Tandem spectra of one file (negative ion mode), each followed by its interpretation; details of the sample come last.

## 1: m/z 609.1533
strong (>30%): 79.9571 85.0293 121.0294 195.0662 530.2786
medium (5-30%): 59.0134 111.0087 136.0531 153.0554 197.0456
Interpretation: Low-mass fragments fit 153.0554 C8H9O3-, 111.0087 C5H3O3-, 85.0293 C4H5O2-, 59.0134 C2H3O2-. tR 479 s. CE 77.

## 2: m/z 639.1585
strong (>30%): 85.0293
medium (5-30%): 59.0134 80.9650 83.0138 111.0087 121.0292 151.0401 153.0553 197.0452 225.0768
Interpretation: Low-mass fragments fit 153.0553 C8H9O3-, 111.0087 C5H3O3-, 85.0293 C4H5O2-, 83.0138 C4H3O2-, 59.0134 C2H3O2-. tR 490 s. CE 77.

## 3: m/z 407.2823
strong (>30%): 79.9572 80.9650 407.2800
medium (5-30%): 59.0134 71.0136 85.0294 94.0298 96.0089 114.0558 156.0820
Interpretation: Low-mass fragments fit 156.0820 C11H10N-, 114.0558 C5H8NO2-, 96.0089 C4H2NO2-, 94.0298 C5H4NO-, 85.0294 C4H5O2-, 71.0136 C3H3O2-, 59.0134 C2H3O2-. The spectrum may be mixed. tR 478 s. CE 77.

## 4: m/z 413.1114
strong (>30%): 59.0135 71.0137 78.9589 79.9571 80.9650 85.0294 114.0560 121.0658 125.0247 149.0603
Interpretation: Low-mass fragments fit 125.0247 C6H5O3-, 121.0658 C8H9O-, 114.0560 C5H8NO2-, 85.0294 C4H5O2-, 71.0137 C3H3O2-, 59.0135 C2H3O2-. tR 497 s. CE 77.

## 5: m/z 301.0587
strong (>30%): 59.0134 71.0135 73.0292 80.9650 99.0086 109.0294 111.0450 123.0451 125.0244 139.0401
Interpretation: Low-mass fragments fit 139.0401 C7H7O3-, 125.0244 C6H5O3-, 123.0451 C7H7O2-, 111.0450 C6H7O2-, 109.0294 C6H5O2-, 99.0086 C4H3O3-, 73.0292 C3H5O2-, 71.0135 C3H3O2-, 59.0134 C2H3O2-. Formula candidates: C11H14N2O6P- (90% of fragment height); C9H17O9S- (93% of fragment height). tR 477 s. CE 77.

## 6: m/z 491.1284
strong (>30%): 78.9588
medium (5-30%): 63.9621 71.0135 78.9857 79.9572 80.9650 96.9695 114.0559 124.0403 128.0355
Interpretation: Low-mass fragments fit 128.0355 C5H6NO3-, 124.0403 C6H6NO2-, 114.0559 C5H8NO2-, 71.0135 C3H3O2-. tR 482 s. CE 77.

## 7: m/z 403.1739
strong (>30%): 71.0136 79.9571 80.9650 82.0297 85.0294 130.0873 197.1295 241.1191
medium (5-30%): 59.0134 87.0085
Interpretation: Low-mass fragments fit 130.0873 C6H12NO2-, 87.0085 C3H3O3-, 85.0294 C4H5O2-, 82.0297 C4H4NO-, 71.0136 C3H3O2-, 59.0134 C2H3O2-. Formula candidates: C18H31N2O4S2- (97% of fragment height). The spectrum may be mixed. tR 477 s. CE 77.

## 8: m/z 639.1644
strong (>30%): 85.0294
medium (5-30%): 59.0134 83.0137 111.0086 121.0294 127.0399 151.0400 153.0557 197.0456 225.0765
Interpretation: Low-mass fragments fit 153.0557 C8H9O3-, 127.0399 C6H7O3-, 111.0086 C5H3O3-, 85.0294 C4H5O2-, 83.0137 C4H3O2-, 59.0134 C2H3O2-. Formula candidates: C39H27O9- (92% of fragment height). tR 475 s. CE 77.

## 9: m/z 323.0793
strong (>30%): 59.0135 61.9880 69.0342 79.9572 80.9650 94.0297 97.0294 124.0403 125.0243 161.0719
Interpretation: Low-mass fragments fit 125.0243 C6H5O3-, 124.0403 C6H6NO2-, 97.0294 C5H5O2-, 94.0297 C5H4NO-, 69.0342 C4H5O-, 59.0135 C2H3O2-. tR 477 s. CE 77.

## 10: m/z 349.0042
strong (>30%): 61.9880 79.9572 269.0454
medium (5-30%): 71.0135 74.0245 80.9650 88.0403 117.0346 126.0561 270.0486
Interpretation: Low-mass fragments fit 126.0561 C6H8NO2-, 88.0403 C3H6NO2-, 74.0245 C2H4NO2-, 71.0135 C3H3O2-. The spectrum may be mixed. tR 489 s. CE 77.

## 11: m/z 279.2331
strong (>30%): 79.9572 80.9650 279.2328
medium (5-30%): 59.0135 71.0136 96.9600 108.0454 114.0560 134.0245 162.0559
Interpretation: Tentative composition C18H31O2-. Much of the strong signal is not assigned to this ion. tR 492 s. CE 77.

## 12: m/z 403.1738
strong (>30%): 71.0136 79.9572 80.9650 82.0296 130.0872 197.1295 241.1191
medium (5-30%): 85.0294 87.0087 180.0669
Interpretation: Low-mass fragments fit 130.0872 C6H12NO2-, 87.0087 C3H3O3-, 85.0294 C4H5O2-, 82.0296 C4H4NO-, 71.0136 C3H3O2-. Formula candidates: C18H31N2O4S2- (97% of fragment height). The spectrum may be mixed. tR 493 s. CE 77.

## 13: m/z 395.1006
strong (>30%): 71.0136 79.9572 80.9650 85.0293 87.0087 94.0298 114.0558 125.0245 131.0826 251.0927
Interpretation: Low-mass fragments fit 131.0826 C5H11N2O2-, 125.0245 C6H5O3-, 114.0558 C5H8NO2-, 94.0298 C5H4NO-, 87.0087 C3H3O3-, 85.0293 C4H5O2-, 71.0136 C3H3O2-. tR 496 s. CE 77.

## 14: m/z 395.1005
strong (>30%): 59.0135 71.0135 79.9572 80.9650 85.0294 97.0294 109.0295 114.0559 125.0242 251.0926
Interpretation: Low-mass fragments fit 125.0242 C6H5O3-, 114.0559 C5H8NO2-, 109.0295 C6H5O2-, 97.0294 C5H5O2-, 85.0294 C4H5O2-, 71.0135 C3H3O2-, 59.0135 C2H3O2-. tR 481 s. CE 77.

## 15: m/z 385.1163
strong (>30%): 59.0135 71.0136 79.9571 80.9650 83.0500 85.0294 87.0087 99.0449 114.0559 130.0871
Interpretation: Low-mass fragments fit 130.0871 C6H12NO2-, 114.0559 C5H8NO2-, 99.0449 C5H7O2-, 87.0087 C3H3O3-, 85.0294 C4H5O2-, 83.0500 C5H7O-, 71.0136 C3H3O2-, 59.0135 C2H3O2-. tR 493 s. CE 77.

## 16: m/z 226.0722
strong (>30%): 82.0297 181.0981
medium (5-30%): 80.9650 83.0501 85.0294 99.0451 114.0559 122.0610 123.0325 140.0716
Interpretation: Likely formula C10H13NO5 ([M-H]-, ion C10H12NO5-). tR 473 s. CE 77.
Peaks: 82.0297 C4H4NO- | 83.0501 C5H7O- | 85.0294 C4H5O2- | 99.0451 C5H7O2- | 114.0559 C5H8NO2- | 122.0610 C7H8NO- | 140.0716 C7H10NO2-

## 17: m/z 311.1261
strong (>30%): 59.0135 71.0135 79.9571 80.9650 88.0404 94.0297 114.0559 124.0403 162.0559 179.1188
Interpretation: Low-mass fragments fit 124.0403 C6H6NO2-, 114.0559 C5H8NO2-, 94.0297 C5H4NO-, 88.0404 C3H6NO2-, 71.0135 C3H3O2-, 59.0135 C2H3O2-. The spectrum may be mixed. tR 470 s. CE 77.

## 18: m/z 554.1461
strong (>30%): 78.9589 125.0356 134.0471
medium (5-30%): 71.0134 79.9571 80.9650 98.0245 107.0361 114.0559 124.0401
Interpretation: Low-mass fragments fit 134.0471 C5H4N5-, 125.0356 C5H5N2O2-, 124.0401 C6H6NO2-, 114.0559 C5H8NO2-, 107.0361 C4H3N4-, 98.0245 C4H4NO2-, 71.0134 C3H3O2-. Possible markers: 134.0471 (deprotonated adenine). tR 486 s. CE 77.

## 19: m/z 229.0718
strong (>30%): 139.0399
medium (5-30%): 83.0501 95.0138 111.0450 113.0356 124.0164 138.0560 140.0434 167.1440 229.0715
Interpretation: Likely formula C10H14O6 ([M-H]-, ion C10H13O6-). tR 476 s. CE 77.
Peaks: 83.0501 C5H7O- | 95.0138 C5H3O2- | 111.0450 C6H7O2- | 139.0399 C7H7O3- | 229.0715 precursor

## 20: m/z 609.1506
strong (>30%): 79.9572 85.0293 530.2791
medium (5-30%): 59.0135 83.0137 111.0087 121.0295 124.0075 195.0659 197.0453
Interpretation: Low-mass fragments fit 111.0087 C5H3O3-, 85.0293 C4H5O2-, 83.0137 C4H3O2-, 59.0135 C2H3O2-. tR 494 s. CE 77.

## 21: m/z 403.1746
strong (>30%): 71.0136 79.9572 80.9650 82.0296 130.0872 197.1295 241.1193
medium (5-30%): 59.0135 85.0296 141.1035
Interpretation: Low-mass fragments fit 141.1035 C7H13N2O-, 130.0872 C6H12NO2-, 85.0296 C4H5O2-, 82.0296 C4H4NO-, 71.0136 C3H3O2-, 59.0135 C2H3O2-. The spectrum may be mixed. tR 493 s. CE 77.

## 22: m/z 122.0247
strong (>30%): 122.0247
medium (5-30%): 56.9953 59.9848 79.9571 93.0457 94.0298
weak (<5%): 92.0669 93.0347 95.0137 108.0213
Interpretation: Tentative composition C6H4NO2-. tR 491 s. CE 77.

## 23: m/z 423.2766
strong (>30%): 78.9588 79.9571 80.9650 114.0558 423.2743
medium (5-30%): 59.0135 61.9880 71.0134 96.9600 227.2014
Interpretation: Low-mass fragments fit 114.0558 C5H8NO2-, 71.0134 C3H3O2-, 59.0135 C2H3O2-. The spectrum may be mixed. tR 470 s. CE 77.

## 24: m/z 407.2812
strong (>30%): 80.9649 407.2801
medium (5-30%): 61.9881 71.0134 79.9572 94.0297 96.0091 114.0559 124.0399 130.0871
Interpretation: Low-mass fragments fit 130.0871 C6H12NO2-, 124.0399 C6H6NO2-, 114.0559 C5H8NO2-, 96.0091 C4H2NO2-, 94.0297 C5H4NO-, 71.0134 C3H3O2-. tR 474 s. CE 77.

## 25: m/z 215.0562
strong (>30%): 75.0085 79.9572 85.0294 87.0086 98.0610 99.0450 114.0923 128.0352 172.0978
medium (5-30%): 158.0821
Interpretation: Likely formula C9H12O6 ([M-H]-, ion C9H11O6-). Much of the strong signal is not assigned to this ion. tR 477 s. CE 77.

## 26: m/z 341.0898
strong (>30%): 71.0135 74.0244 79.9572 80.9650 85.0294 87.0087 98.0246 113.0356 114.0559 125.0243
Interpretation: Low-mass fragments fit 125.0243 C6H5O3-, 114.0559 C5H8NO2-, 113.0356 C4H5N2O2-, 98.0246 C4H4NO2-, 87.0087 C3H3O3-, 85.0294 C4H5O2-, 74.0244 C2H4NO2-, 71.0135 C3H3O2-. Possible markers: 74.0244 (glycinate). The spectrum may be mixed. tR 493 s. CE 77.

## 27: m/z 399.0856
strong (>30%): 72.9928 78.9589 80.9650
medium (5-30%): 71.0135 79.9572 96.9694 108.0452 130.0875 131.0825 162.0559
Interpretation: Low-mass fragments fit 131.0825 C5H11N2O2-, 130.0875 C6H12NO2-, 108.0452 C6H6NO-, 72.9928 C2HO3-, 71.0135 C3H3O2-. The spectrum may be mixed. tR 497 s. CE 77.

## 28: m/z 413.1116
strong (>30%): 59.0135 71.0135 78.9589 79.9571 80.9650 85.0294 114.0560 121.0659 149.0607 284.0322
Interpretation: Low-mass fragments fit 121.0659 C8H9O-, 114.0560 C5H8NO2-, 85.0294 C4H5O2-, 71.0135 C3H3O2-, 59.0135 C2H3O2-. tR 482 s. CE 77.

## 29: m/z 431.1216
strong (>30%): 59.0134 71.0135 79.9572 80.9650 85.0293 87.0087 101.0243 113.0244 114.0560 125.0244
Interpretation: Low-mass fragments fit 125.0244 C6H5O3-, 114.0560 C5H8NO2-, 113.0244 C5H5O3-, 101.0243 C4H5O3-, 87.0087 C3H3O3-, 85.0293 C4H5O2-, 71.0135 C3H3O2-, 59.0134 C2H3O2-. Possible markers: 113.0244 (hexuronic acid or hexose fragment). Formula candidates: C20H23N4O3S2- (95% of fragment height); C15H27O12S- (90% of fragment height). tR 497 s. CE 77.

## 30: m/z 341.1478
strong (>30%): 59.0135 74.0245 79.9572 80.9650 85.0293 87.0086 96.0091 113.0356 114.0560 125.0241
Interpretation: Low-mass fragments fit 125.0241 C6H5O3-, 114.0560 C5H8NO2-, 113.0356 C4H5N2O2-, 96.0091 C4H2NO2-, 87.0086 C3H3O3-, 85.0293 C4H5O2-, 74.0245 C2H4NO2-, 59.0135 C2H3O2-. Possible markers: 74.0245 (glycinate). The spectrum may be mixed. tR 485 s. CE 77.

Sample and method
Organism listed for the study: Mus musculus
Mass spectrometer: Thermo Q Exactive Orbitrap
This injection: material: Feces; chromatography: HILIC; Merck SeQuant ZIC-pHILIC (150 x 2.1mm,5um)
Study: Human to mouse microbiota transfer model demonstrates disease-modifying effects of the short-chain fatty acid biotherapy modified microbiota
